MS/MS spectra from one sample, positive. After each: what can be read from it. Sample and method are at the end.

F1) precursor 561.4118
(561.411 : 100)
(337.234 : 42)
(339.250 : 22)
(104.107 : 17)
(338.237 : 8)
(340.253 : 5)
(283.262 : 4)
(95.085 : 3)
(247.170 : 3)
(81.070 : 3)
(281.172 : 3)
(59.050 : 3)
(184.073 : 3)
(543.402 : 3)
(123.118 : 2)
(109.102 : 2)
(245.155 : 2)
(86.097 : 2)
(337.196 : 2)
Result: Best ion formula, uncertain: C32H58NaO6+. This scan alone may not settle the call. RT 336 s.
Fragment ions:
  59.050 C3H7O+
  81.070 C6H9+
  95.085 C7H11+
  245.155 C16H21O2+
  247.170 C16H23O2+
  281.172 C14H26NaO4+
  283.262 C18H35O2+
  337.196 C17H30NaO5+
  337.234 C18H34NaO4+
  339.250 C18H36NaO4+
  543.402 C32H56NaO5+
  561.411 precursor

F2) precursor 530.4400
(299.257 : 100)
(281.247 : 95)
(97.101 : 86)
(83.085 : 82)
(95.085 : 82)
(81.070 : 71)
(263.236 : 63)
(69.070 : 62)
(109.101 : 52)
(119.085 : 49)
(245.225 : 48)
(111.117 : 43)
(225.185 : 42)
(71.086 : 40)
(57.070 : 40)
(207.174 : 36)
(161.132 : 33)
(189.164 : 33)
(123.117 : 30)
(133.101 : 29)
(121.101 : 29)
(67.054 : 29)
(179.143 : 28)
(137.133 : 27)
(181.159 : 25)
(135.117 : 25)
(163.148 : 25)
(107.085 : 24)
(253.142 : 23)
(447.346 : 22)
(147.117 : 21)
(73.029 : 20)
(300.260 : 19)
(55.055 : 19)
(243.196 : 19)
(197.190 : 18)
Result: Tentative formulas, best first: C30H60NO6+, score 0.77. If C30H60NO6+: fragment formulas: 299.257 C18H35O3+, 281.247 C18H33O2+, 263.236 C18H31O+, 253.142 C14H21O4+, 245.225 C18H29+, 243.196 C14H27O3+, 225.185 C14H25O2+, 207.174 C14H23O+, 197.190 C13H25O+, 189.164 C14H21+, 181.159 C12H21O+, 179.143 C12H19O+, 163.148 C12H19+, 161.132 C12H17+, 147.117 C11H15+, 137.133 C10H17+, 135.117 C10H15+, 133.101 C10H13+, 123.117 C9H15+, 121.101 C9H13+, 119.085 C9H11+, 111.117 C8H15+, 109.101 C8H13+, 107.085 C8H11+, 97.101 C7H13+, 95.085 C7H11+, 83.085 C6H11+, 81.070 C6H9+, 73.029 C3H5O2+, 71.086 C5H11+, 69.070 C5H9+, 67.054 C5H7+, 57.070 C4H9+, 55.055 C4H7+. RT 337 s.

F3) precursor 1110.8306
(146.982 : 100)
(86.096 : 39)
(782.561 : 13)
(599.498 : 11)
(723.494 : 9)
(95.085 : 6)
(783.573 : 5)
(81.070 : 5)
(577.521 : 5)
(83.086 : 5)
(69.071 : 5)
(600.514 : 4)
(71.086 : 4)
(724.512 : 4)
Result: Low-mass fragments fit 95.085 C7H11+, 86.096 C5H12N+, 83.086 C6H11+, 81.070 C6H9+. RT 333 s.

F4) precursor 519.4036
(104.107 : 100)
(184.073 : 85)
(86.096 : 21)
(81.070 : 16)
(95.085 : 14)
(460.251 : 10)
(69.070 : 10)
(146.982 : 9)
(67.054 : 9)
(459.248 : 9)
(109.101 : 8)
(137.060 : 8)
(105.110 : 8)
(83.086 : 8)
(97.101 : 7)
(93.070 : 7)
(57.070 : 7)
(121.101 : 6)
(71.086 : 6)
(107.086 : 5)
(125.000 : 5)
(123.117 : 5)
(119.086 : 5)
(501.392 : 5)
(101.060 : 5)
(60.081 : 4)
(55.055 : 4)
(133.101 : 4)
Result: Low-mass fragments fit 123.117 C9H15+, 121.101 C9H13+, 109.101 C8H13+, 107.086 C8H11+, 104.107 C5H14NO+, 97.101 C7H13+, 95.085 C7H11+, 93.070 C7H9+, 86.096 C5H12N+, 83.086 C6H11+, 81.070 C6H9+, 71.086 C5H11+, 69.070 C5H9+, 67.054 C5H7+, 57.070 C4H9+. Possible markers: 104.107 (choline). RT 336 s.

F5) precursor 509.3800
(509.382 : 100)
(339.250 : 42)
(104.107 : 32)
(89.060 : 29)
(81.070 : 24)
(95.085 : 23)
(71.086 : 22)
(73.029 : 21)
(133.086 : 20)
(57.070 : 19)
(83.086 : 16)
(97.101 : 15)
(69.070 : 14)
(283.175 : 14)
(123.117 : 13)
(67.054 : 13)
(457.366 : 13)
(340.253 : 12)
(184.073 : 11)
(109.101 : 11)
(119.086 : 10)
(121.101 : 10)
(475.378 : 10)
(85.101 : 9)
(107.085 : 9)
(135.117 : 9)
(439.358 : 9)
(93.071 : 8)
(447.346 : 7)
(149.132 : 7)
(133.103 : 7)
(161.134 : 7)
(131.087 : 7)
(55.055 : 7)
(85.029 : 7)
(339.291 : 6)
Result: Best ion formula, uncertain: C30H53O6+. This scan alone may not settle the call. RT 337 s.
Fragment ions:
  55.055 C4H7+
  57.070 C4H9+
  67.054 C5H7+
  69.070 C5H9+
  71.086 C5H11+
  73.029 C3H5O2+
  81.070 C6H9+
  83.086 C6H11+
  85.029 C4H5O2+
  85.101 C6H13+
  93.071 C7H9+
  95.085 C7H11+
  97.101 C7H13+
  107.085 C8H11+
  109.101 C8H13+
  119.086 C9H11+
  121.101 C9H13+
  123.117 C9H15+
  135.117 C10H15+
  149.132 C11H17+
  184.073 C9H12O4+•
  339.291 C21H39O3+
  447.346 C28H47O4+
  509.382 precursor

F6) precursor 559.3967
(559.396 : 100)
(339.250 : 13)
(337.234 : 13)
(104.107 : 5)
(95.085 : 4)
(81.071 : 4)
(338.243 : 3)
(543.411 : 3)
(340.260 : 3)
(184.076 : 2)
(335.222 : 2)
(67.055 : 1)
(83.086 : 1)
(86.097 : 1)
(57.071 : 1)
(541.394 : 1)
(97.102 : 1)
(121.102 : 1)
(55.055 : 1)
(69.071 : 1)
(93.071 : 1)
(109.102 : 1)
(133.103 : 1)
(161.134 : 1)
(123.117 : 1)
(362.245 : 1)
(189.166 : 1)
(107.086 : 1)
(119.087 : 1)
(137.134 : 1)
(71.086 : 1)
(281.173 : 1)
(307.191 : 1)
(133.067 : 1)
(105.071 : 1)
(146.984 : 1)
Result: Ion C32H56NaO6+, likely [M+Na]+ of C32H56O6; structure open. This ion alone may not settle the call. RT 333 s.
Fragment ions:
  55.055 C4H7+
  57.071 C4H9+
  67.055 C5H7+
  69.071 C5H9+
  71.086 C5H11+
  81.071 C6H9+
  83.086 C6H11+
  93.071 C7H9+
  95.085 C7H11+
  97.102 C7H13+
  105.071 C8H9+
  107.086 C8H11+
  109.102 C8H13+
  121.102 C9H13+
  123.117 C9H15+
  307.191 C18H27O4+
  335.222 C20H31O4+
  337.234 C18H34NaO4+
  339.250 C18H36NaO4+
  559.396 precursor

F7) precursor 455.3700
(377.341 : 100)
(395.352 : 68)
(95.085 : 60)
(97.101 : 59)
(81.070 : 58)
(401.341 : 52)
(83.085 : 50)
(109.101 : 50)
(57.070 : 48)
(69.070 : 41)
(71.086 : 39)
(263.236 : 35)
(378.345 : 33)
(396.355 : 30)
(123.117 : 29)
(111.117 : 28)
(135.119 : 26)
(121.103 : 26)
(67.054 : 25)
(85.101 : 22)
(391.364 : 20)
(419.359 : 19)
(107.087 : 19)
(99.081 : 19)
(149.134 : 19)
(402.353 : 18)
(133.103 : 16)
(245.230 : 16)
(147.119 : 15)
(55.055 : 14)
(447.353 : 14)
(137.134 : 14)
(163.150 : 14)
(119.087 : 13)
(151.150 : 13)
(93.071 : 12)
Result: Best ion formula, uncertain: C27H51O5+. This scan alone may not settle the call. RT 337 s.
Fragment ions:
  55.055 C4H7+
  57.070 C4H9+
  67.054 C5H7+
  69.070 C5H9+
  71.086 C5H11+
  81.070 C6H9+
  83.085 C6H11+
  85.101 C6H13+
  93.071 C7H9+
  95.085 C7H11+
  97.101 C7H13+
  99.081 C6H11O+
  107.087 C8H11+
  109.101 C8H13+
  111.117 C8H15+
  119.087 C9H11+
  123.117 C9H15+
  263.236 C18H31O+
  377.341 C25H45O2+
  395.352 C25H47O3+
  401.341 C27H45O2+

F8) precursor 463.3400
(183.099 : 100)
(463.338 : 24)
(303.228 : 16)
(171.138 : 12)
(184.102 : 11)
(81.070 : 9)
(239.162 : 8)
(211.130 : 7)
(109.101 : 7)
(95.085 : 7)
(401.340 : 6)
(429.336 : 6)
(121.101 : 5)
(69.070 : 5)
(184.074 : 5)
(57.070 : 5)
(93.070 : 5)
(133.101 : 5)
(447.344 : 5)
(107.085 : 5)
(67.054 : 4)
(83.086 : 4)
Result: Best ion formula, uncertain: C28H47O5+. This ion alone may not settle the call. Some main peaks are unassigned, so the spectrum may be mixed. RT 335 s.

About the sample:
Organism or sample type: Homo sapiens
Acquired on: Q Exactive
Study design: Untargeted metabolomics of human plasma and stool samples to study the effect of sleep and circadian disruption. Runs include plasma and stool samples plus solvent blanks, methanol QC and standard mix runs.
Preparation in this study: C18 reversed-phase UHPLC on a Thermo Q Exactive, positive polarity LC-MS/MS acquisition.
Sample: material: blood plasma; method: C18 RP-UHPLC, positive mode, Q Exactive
Title: ONR HumanStudy
